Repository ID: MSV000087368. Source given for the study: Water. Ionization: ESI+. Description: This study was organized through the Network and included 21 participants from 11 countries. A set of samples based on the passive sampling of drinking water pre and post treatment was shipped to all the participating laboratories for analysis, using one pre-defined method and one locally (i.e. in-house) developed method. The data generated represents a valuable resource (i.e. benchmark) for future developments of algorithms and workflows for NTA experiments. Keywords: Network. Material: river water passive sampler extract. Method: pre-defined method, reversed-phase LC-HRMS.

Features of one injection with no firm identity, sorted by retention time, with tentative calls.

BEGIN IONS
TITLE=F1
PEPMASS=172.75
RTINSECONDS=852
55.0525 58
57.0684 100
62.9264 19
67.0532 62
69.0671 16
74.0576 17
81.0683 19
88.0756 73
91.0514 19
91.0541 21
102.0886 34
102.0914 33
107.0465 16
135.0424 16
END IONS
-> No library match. Formula: undetermined.

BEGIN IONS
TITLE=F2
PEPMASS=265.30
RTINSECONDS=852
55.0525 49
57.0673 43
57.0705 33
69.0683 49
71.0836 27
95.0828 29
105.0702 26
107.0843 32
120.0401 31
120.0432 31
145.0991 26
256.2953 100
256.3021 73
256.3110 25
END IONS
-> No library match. Formula: undetermined.

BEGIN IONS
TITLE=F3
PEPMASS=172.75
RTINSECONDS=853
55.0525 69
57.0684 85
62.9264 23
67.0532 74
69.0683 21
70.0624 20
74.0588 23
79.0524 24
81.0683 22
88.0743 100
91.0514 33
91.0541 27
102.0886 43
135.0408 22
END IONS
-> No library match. Formula: undetermined.

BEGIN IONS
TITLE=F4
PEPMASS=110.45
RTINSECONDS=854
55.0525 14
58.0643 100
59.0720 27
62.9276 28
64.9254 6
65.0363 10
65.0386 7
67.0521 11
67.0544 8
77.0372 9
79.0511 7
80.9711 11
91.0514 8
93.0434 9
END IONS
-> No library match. Formula: undetermined.

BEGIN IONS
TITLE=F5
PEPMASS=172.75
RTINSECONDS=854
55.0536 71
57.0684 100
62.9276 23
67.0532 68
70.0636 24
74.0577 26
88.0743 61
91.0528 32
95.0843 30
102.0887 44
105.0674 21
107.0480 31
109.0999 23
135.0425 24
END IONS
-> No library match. Formula: undetermined.

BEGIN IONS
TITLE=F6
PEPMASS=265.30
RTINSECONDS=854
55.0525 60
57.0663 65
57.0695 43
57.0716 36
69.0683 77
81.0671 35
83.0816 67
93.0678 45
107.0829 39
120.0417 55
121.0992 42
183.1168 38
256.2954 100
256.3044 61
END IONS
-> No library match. Formula: undetermined. Low-mass fragments fit 57.0695 C4H9+.

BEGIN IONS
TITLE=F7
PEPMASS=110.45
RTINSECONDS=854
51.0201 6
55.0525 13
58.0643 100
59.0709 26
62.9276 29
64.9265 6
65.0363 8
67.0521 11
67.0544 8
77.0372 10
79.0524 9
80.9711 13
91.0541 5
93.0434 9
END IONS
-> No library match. Formula: undetermined.

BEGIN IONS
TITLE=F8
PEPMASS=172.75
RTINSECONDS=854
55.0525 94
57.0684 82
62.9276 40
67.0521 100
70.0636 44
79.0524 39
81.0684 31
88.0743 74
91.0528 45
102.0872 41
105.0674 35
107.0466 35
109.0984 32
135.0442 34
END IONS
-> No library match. Formula: undetermined.

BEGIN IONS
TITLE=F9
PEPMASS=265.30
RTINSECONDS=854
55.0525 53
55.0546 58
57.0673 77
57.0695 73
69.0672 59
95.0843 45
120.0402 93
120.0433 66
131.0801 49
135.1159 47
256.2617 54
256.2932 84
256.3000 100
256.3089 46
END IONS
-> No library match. Formula: undetermined. Low-mass fragments fit 57.0695 C4H9+, 55.0546 C4H7+.

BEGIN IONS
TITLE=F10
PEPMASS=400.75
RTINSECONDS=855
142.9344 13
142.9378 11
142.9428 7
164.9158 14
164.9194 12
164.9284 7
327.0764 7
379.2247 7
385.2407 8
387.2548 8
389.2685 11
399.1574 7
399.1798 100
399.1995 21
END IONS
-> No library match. Formula: undetermined.

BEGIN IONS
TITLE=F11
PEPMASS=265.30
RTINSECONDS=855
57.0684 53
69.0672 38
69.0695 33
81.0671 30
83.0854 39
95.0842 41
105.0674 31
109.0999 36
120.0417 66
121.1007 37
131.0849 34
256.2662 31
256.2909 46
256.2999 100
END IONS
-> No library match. Formula: undetermined.

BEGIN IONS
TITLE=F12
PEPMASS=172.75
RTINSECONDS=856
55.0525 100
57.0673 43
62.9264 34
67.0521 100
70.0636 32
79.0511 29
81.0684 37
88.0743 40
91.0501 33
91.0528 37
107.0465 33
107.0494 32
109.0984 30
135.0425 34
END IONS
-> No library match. Formula: undetermined.

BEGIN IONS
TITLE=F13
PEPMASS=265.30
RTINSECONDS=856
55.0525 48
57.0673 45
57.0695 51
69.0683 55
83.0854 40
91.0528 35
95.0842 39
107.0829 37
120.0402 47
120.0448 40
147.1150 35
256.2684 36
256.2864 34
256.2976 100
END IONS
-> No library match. Formula: undetermined. Low-mass fragments fit 57.0695 C4H9+.

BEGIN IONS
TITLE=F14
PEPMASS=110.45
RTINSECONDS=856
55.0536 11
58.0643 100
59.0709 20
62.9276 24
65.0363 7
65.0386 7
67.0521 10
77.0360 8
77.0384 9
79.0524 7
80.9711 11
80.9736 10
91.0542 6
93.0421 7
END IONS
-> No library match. Formula: undetermined.

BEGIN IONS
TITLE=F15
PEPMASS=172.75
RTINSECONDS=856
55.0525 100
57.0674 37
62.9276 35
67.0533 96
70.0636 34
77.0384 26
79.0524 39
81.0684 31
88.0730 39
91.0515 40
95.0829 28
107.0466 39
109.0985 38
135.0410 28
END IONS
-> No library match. Formula: undetermined.

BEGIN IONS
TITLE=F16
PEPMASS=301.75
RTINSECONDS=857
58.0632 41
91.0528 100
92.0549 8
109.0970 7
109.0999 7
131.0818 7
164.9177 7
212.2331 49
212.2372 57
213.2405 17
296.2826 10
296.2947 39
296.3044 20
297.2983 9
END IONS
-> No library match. Formula: undetermined.

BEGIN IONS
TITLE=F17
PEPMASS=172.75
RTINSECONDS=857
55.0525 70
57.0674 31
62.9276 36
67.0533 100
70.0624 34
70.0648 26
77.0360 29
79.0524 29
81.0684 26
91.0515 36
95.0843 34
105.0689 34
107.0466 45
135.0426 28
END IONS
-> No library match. Formula: undetermined.

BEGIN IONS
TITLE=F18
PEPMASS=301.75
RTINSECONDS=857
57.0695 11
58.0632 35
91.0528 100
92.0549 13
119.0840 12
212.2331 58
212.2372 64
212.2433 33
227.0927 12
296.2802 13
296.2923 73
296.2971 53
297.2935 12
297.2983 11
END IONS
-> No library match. Formula: undetermined. Low-mass fragments fit 57.0695 C4H9+.

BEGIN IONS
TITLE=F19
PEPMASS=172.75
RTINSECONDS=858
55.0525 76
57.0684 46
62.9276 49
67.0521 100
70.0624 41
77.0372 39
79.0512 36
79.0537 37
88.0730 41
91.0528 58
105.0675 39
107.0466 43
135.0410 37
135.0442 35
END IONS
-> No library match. Formula: undetermined.

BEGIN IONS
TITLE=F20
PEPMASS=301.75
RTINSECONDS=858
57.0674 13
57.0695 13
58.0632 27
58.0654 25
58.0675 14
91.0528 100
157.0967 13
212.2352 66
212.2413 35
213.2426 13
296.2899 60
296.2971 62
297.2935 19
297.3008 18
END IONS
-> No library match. Formula: undetermined. Low-mass fragments fit 58.0654 C3H8N+, 57.0695 C4H9+.

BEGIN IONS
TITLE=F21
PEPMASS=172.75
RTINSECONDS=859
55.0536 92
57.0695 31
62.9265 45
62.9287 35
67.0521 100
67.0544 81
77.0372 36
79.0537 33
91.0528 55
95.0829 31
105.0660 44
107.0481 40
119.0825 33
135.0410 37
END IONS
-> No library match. Formula: undetermined.

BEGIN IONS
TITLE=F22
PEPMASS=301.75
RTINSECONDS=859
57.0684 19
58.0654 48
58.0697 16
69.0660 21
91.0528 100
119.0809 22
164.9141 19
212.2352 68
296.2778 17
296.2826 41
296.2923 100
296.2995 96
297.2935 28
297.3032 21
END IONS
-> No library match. Formula: undetermined. Low-mass fragments fit 58.0654 C3H8N+.

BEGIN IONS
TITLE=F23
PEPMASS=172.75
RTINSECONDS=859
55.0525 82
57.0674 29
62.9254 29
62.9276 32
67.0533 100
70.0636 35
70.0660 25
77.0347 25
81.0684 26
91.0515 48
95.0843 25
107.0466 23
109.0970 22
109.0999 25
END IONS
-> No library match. Formula: undetermined.

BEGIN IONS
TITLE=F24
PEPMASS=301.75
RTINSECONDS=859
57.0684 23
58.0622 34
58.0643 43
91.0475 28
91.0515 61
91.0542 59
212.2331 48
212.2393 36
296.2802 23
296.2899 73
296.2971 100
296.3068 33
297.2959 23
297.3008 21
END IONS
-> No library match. Formula: undetermined. Low-mass fragments fit 91.0542 C7H7+.

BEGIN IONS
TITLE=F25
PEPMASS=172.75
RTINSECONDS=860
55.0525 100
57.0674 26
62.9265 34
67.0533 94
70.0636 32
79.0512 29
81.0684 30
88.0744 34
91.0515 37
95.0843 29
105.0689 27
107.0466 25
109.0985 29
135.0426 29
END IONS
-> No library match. Formula: undetermined.

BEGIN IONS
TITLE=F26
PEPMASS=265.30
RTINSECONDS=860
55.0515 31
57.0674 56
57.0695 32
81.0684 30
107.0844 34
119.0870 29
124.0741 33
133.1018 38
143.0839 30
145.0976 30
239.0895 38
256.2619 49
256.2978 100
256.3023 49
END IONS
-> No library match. Formula: undetermined. Low-mass fragments fit 57.0695 C4H9+.

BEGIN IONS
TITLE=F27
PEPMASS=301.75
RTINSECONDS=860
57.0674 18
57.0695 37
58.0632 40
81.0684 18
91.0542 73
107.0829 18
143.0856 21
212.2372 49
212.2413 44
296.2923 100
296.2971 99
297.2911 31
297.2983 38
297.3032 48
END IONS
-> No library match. Formula: undetermined. Low-mass fragments fit 91.0542 C7H7+, 57.0695 C4H9+.

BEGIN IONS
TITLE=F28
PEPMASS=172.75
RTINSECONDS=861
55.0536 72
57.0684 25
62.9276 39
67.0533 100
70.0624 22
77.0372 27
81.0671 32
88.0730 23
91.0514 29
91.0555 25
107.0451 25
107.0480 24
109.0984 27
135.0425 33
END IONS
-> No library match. Formula: undetermined.

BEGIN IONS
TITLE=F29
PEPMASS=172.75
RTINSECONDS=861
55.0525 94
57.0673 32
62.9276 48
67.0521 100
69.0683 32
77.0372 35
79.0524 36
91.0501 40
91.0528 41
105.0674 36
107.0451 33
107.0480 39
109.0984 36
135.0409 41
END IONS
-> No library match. Formula: undetermined.
